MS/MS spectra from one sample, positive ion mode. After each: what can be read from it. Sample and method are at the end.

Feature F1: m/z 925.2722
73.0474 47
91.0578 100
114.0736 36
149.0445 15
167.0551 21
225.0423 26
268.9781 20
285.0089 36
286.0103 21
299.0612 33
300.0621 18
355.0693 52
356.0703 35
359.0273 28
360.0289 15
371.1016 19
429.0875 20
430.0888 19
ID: Likely siloxane background ion. Estimated probability 0.95. Elutes at 10.7 min.

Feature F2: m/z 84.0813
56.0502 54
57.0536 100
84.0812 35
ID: Likely formula C5H9N ([M+H]+, ion C5H10N+). Elutes at 12.0 min.

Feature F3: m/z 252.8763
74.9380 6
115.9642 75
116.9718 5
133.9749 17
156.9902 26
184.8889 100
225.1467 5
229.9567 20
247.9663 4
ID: Likely inorganic or metal-containing ion. Estimated probability 0.80. Elutes at 12.1 min.

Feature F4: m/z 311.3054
56.0502 8 C3H6N+
57.0706 50 C4H9+
71.0861 29 C5H11+
74.0606 93 C3H8NO+
85.1017 17 C6H13+
88.0761 48 C4H10NO+
95.0856 5 C7H11+
198.9348 4
284.2947 64 C18H38NO+ loss of HCN
286.9401 5
311.3052 100 C19H39N2O+ precursor
ID: Tentative composition C19H39N2O+. Estimated probability 0.68. Elutes at 8.4 min.

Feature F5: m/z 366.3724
55.0549 40 C4H7+
57.0706 56 C4H9+
67.0548 21 C5H7+
69.0705 66 C5H9+
71.0860 31 C5H11+
81.0702 34 C6H9+
83.0860 53 C6H11+
85.1016 16 C6H13+
95.0858 33 C7H11+
97.1015 33 C7H13+
100.0759 14 C5H10NO+
109.1011 16 C8H13+
114.0915 16 C6H12NO+
121.1012 16 C9H13+
135.1166 16 C10H15+
331.3344 16
349.3455 38 C24H45O+ loss of NH3
366.3719 100 C24H48NO+ precursor
ID: Likely formula C24H47NO ([M+H]+, ion C24H48NO+). Class: Fatty Acyls. Estimated probability 0.95. Elutes at 9.7 min.

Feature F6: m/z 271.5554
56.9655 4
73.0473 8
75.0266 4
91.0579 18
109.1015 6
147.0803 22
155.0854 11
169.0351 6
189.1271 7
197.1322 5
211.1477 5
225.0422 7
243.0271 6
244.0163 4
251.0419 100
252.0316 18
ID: No confident match or formula. Elutes at 7.7 min.

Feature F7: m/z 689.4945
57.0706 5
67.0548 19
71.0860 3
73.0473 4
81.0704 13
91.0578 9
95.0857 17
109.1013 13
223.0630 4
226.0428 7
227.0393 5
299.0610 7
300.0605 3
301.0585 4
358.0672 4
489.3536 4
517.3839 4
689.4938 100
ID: Small ions: 109.1013 C8H13+, 95.0857 C7H11+, 81.0704 C6H9+, 71.0860 C5H11+, 67.0548 C5H7+, 57.0706 C4H9+. Elutes at 10.0 min.

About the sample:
Acquired on: Q Exactive Plus
Study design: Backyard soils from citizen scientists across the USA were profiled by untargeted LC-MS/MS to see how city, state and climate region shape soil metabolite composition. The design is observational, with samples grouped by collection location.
State: MO
Extract: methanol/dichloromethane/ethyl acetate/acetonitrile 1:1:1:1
Material: backyard soil
Setting: city: Blue Springs
Method: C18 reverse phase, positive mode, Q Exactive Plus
Data set: Universtiy of Oklahoma USA soils 2019
MassIVE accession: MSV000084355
